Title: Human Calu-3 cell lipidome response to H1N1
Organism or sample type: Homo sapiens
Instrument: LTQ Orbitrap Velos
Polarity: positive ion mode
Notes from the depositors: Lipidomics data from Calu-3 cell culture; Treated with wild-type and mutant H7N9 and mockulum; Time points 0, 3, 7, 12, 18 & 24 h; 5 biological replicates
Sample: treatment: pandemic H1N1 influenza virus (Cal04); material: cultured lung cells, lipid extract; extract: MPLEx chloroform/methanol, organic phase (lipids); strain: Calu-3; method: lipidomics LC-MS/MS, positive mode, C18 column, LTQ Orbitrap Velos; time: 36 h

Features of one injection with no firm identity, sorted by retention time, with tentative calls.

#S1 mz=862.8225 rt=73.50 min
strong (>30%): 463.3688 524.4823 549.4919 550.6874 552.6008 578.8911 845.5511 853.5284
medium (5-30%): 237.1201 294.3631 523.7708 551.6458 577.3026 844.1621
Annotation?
Ion formula probably C55H108NO5+.

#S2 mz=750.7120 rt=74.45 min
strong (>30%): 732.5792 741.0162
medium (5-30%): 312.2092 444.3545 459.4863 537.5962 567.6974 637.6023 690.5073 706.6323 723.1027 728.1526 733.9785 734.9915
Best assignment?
Ion formula probably C51H92NO2+.

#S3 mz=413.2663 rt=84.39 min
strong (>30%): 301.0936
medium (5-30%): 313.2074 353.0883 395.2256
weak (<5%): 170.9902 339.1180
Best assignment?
Ion formula probably C24H38NaO4+. Another ion of the same compound would help confirm this.

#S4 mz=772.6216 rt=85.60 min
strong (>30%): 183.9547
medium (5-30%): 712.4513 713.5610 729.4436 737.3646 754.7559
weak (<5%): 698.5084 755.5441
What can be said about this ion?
Ion formula probably C44H87NO7P+.

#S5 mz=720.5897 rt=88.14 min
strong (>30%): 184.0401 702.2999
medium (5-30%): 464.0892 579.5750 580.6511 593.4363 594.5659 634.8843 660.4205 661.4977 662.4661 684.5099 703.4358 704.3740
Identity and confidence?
Ion formula probably C40H83NO7P+.
